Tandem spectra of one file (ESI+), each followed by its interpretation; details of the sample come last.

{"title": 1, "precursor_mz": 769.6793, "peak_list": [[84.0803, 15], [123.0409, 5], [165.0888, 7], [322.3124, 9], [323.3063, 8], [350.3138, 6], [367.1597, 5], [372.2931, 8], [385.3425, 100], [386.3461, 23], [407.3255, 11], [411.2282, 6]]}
[2M+H]+ of C22H44N2O3; a weak lead is Ornithine-C17:0, CCCCCCCCCCCCCCCCC(=O)NC(CCCN)C(=O)O or something close to it. Another ion of the same compound would help confirm this. Retention time: 405 s.
Fragment ions: m/z 407.3255 C24H43N2O3+; m/z 385.3425 C22H45N2O3+; m/z 84.0803 C5H10N+

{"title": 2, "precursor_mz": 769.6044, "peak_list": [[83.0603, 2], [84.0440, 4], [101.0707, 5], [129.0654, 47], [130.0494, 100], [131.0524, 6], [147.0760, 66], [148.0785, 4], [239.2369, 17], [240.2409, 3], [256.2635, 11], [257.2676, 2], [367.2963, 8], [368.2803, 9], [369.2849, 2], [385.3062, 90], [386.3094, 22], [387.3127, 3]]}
The ion at 385.3062 would be the monomer if this is a proton-bound dimer. By mass alone: 147.0760 C5H11N2O3+, 130.0494 C5H8NO3+, 129.0654 C5H9N2O2+. No formula scored well. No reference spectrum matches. Retention time: 445 s.

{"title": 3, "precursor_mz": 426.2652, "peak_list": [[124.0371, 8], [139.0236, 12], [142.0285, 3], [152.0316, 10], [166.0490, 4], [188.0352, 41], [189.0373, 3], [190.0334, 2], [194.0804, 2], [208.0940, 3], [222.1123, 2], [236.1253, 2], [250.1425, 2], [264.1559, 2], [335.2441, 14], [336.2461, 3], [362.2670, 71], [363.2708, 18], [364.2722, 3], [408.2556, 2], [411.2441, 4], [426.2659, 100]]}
Likely formula C21H41NO4S ([M+Na]+, ion C21H41NNaO4S+). Class: Carboxylic acids and derivatives. Retention time: 449 s.
Fragment ions: m/z 426.2659 precursor; m/z 362.2670 C20H37NNaO3+ (loss of CH4OS); m/z 188.0352 C5H11NNaO3S+; m/z 152.0316 C5H7NNaO3+; m/z 124.0371 C4H7NNaO2+
Structure candidates for C21H41NO4S [M+Na]+, most likely first: 2-(hexadecanoylamino)-4-methylsulfinylbutanoic acid, CCCCCCCCCCCCCCCC(=O)NC(CCS(C)=O)C(=O)O (in silico) (13%); other (87%)

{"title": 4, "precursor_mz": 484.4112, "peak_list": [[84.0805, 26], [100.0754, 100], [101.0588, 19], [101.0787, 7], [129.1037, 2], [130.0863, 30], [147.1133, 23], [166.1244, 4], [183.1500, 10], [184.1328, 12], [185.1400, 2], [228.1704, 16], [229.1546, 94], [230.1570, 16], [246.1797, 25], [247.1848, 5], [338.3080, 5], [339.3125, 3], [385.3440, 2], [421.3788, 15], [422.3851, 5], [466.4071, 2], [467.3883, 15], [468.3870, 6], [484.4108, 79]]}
Likely formula C27H53N3O4 ([M+H]+, ion C27H54N3O4+). Class: Carboxylic acids and derivatives. Retention time: 402 s.
Fragment ions: m/z 484.4108 precursor; m/z 421.3788 C26H49N2O2+ (loss of CH5NO2); m/z 246.1797 C11H24N3O3+; m/z 229.1546 C11H21N2O3+; m/z 228.1704 C11H22N3O2+; m/z 184.1328 C10H18NO2+; m/z 147.1133 C6H15N2O2+; m/z 130.0863 C6H12NO2+; m/z 101.0588 C5H9O2+; m/z 100.0754 C5H10NO+; m/z 84.0805 C5H10N+
Structure candidates for C27H53N3O4 [M+H]+, most likely first: CCCCCCCCCCCCCCCC(=O)NC(C(=O)NC(CCCCN)C(=O)O)C(C)C (in silico) (12%); other (88%)

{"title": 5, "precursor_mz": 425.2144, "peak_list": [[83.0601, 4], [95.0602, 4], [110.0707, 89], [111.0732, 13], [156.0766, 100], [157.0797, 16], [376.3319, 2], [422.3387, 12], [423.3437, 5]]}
Ion formula probably C18H29N6O6+. Retention time: 418 s.
Fragment ions: m/z 156.0766 C6H10N3O2+; m/z 110.0707 C5H8N3+; m/z 95.0602 C5H7N2+; m/z 83.0601 C4H7N2+

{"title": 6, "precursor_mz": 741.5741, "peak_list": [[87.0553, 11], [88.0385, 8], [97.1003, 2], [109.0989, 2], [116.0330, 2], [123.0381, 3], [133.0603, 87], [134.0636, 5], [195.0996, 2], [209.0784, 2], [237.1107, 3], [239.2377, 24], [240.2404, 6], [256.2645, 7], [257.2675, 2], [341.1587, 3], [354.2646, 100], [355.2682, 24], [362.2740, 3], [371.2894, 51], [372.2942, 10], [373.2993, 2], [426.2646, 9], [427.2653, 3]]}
Likely 4-amino-2-(hexadecanoylamino)-4-oxobutanoic acid, CCCCCCCCCCCCCCCC(=O)NC(CC(N)=O)C(=O)O or a close isomer (C20H38N2O4, [2M+H]+). Another ion of the same compound would help confirm this. Retention time: 448 s.
Fragment ions: m/z 371.2894 C20H39N2O4+; m/z 354.2646 C23H34N2O+•; m/z 133.0603 C4H9N2O3+; m/z 88.0385 C3H6NO2+; m/z 87.0553 C3H7N2O+

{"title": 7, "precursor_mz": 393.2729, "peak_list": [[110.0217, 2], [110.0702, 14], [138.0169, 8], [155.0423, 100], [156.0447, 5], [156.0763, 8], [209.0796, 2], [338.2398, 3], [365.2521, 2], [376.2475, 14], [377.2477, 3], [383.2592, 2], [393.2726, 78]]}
Likely 4-amino-2-(hexadecanoylamino)-4-oxobutanoic acid, CCCCCCCCCCCCCCCC(=O)NC(CC(N)=O)C(=O)O or a close isomer (C20H38N2O4, [M+Na]+). Class: Carboxylic acids and derivatives. Retention time: 448 s.
Fragment ions: m/z 393.2726 precursor; m/z 155.0423 C4H8N2NaO3+
Structure candidates for C20H38N2O4 [M+Na]+, most likely first: 4-amino-2-(hexadecanoylamino)-4-oxobutanoic acid, CCCCCCCCCCCCCCCC(=O)NC(CC(N)=O)C(=O)O (84%); other (16%)

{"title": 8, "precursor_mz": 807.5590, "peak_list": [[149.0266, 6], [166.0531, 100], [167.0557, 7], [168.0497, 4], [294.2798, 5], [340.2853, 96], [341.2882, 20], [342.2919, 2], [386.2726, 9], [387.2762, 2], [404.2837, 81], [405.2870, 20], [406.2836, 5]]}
Likely formula C21H41NO4S ([2M+H]+, ion C42H83N2O8S2+). Class: Carboxylic acids and derivatives. Another ion of the same compound would help confirm this. Retention time: 450 s.
Fragment ions: m/z 404.2837 C21H42NO4S+; m/z 386.2726 C21H40NO3S+; m/z 340.2853 C23H36N2+•; m/z 168.0497 C4H10NO6+; m/z 166.0531 C5H12NO3S+; m/z 149.0266 C5H9O3S+

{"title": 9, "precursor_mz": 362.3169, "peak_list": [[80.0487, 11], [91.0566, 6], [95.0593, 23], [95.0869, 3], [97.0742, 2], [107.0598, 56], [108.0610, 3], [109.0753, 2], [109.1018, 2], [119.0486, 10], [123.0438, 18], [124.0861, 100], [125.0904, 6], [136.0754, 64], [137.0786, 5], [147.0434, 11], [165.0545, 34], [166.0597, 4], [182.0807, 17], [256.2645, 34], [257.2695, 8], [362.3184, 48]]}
Ion formula probably C22H40N3O+. Retention time: 407 s.
Fragment ions: m/z 362.3184 precursor; m/z 136.0754 C8H10NO+; m/z 124.0861 C6H10N3+; m/z 119.0486 C8H7O+; m/z 107.0598 C6H7N2+; m/z 95.0593 C5H7N2+; m/z 80.0487 C5H6N+

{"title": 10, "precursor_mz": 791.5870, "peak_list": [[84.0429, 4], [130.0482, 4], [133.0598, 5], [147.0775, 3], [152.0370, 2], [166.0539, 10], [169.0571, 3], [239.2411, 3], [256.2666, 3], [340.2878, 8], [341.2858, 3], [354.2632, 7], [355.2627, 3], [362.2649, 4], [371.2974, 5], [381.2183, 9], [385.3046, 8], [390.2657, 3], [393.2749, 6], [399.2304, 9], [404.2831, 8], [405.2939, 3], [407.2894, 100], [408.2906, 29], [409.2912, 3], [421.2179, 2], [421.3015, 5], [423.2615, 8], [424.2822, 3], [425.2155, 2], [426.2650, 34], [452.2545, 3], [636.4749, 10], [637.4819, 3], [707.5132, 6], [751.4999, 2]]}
Likely Gln-C16:0, CCCCCCCCCCCCCCCC(=O)NC(CCC(N)=O)C(=O)O or a close isomer (C21H40N2O4, [2M+Na]+). Class: Carboxylic acids and derivatives. Another ion of the same compound would help confirm this. Retention time: 447 s.
Fragment ions: m/z 426.2650 C29H34N2O+•; m/z 399.2304 C28H31O2+; m/z 385.3046 C21H41N2O4+; m/z 371.2974 C17H40N4NaO3+; m/z 354.2632 C20H36NO4+; m/z 133.0598 C4H9N2O3+

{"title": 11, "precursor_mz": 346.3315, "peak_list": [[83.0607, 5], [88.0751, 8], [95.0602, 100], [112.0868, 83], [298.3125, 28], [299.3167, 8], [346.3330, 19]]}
Composition C20H44NO3+; not identified further. This scan alone may not settle the call. Retention time: 406 s.

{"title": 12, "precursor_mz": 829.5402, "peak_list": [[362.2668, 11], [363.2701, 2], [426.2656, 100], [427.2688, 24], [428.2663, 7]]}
Likely formula C21H41NO4S ([2M+Na]+, ion C42H82N2NaO8S2+). Class: Carboxylic acids and derivatives. Another ion of the same compound would help confirm this. Retention time: 450 s.
Fragment ions: m/z 428.2663 C19H42NO7S+

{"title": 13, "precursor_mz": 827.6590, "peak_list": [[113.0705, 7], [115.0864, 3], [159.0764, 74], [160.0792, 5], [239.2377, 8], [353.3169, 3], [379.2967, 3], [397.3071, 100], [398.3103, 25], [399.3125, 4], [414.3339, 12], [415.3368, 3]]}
Likely formula C22H43N3O4 ([2M+H]+, ion C44H87N6O8+). Another ion of the same compound would help confirm this. Retention time: 442 s.
Fragment ions: m/z 397.3071 C23H37N6+; m/z 159.0764 C6H11N2O3+; m/z 113.0705 C5H9N2O+

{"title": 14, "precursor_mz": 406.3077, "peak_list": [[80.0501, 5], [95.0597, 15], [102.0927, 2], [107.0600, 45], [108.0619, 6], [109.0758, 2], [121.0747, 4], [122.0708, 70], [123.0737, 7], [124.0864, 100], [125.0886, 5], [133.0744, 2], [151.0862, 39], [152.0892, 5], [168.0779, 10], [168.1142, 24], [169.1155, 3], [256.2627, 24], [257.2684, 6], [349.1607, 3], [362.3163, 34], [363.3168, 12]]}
Ion formula probably C23H40N3O3+. This scan alone may not settle the call. Retention time: 401 s.
Fragment ions: m/z 362.3163 C22H40N3O+ (loss of CO2); m/z 256.2627 C16H34NO+ (loss of C7H6N2O2); m/z 151.0862 C8H11N2O+; m/z 124.0864 C6H10N3+; m/z 122.0708 C6H8N3+; m/z 107.0600 C6H7N2+; m/z 95.0597 C5H7N2+; m/z 80.0501 C5H6N+

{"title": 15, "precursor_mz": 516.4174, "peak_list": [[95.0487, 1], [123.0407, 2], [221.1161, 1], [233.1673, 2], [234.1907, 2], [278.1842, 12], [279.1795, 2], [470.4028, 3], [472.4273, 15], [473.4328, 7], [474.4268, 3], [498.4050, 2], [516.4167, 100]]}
Neutral losses: H2O to 498.4050, CO2 to 472.4273. By mass alone: 95.0487 C6H7O+. No formula scored well. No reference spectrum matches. Retention time: 427 s.

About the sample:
Mass spectrometer: maXis
Sample: method: LC-MS/MS positive mode, maXis Q-ToF; run type: standard; material: synthetic N-acyl amide mixture from C16:0 fatty acid
Project: Synthetic mixtures of acyl amides
